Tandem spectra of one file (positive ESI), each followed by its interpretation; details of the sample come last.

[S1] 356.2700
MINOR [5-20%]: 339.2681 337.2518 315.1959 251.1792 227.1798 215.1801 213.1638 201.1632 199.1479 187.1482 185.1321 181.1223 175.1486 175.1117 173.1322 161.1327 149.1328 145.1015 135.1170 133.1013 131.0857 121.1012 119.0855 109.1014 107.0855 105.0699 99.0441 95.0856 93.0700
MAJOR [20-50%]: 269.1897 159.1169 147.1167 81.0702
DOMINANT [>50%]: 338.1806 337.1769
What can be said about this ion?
Fragments with one fitting formula: 173.1322 C13H17+, 161.1327 C12H17+, 159.1169 C12H15+, 149.1328 C11H17+, 147.1167 C11H15+, 145.1015 C11H13+, 135.1170 C10H15+, 133.1013 C10H13+, 131.0857 C10H11+, 121.1012 C9H13+, 119.0855 C9H11+, 109.1014 C8H13+, 107.0855 C8H11+, 105.0699 C8H9+, 99.0441 C5H7O2+, 95.0856 C7H11+, 93.0700 C7H9+, 81.0702 C6H9+. Observed at 277 s.

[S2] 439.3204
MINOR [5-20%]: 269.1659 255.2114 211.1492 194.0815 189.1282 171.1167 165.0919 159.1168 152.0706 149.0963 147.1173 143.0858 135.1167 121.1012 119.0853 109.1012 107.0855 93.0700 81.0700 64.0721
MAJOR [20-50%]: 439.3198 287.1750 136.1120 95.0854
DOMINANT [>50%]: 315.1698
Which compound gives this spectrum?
Fragments with one fitting formula: 171.1167 C13H15+, 159.1168 C12H15+, 152.0706 C8H10NO2+, 149.0963 C10H13O+, 147.1173 C11H15+, 143.0858 C11H11+, 136.1120 C9H14N+, 135.1167 C10H15+, 121.1012 C9H13+, 119.0853 C9H11+, 109.1012 C8H13+, 107.0855 C8H11+, 95.0854 C7H11+, 93.0700 C7H9+, 81.0700 C6H9+. Observed at 302 s.

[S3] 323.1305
TRACE [<5%]: 59.0521 51.9060
MINOR [5-20%]: 323.1302 [C17H23O4S+ precursor] 318.8932 295.0759 259.1310 239.1073 [C16H15O2+ (CH8O2S lost)] 215.1064 [C14H15O2+] 209.0633 [C11H13O2S+] 201.1273 [C14H17O+] 187.1119 [C13H15O+] 183.1165 [C14H15+] 169.9949 165.0914 [C10H13O2+] 163.0758 [C10H11O2+] 137.0595 [C8H9O2+] 106.8866 93.0697 [C7H9+]
MAJOR [20-50%]: 231.1381 [C15H19O2+ (C2H4O2S lost)] 211.1112 [C15H15O+]
DOMINANT [>50%]: 277.1436 [C16H21O4+ (CH2S lost)] 275.1280 [C16H19O4+ (CH4S lost)] 257.1172 [C16H17O3+ (CH6OS lost)] 229.1219 [C15H17O2+ (C2H6O2S lost)]
Which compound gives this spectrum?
Tentative composition C17H23O4S+. Observed at 320 s.
Possible structures for C17H22O4S [M+H]+ (probability): CC(=O)SCC1=CC2CC3(O)OC(=O)C=C3C(C)(C)C2CC1 (0.39); not listed (0.61)

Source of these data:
Organism: Rattus norvegicus
Instrument: Q Exactive
Preparation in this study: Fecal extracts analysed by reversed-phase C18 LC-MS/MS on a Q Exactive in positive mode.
Treatment: control diet
Material: feces
Setting: normal light-dark cycle
Dataset: ONR Primary - Rat - fecal
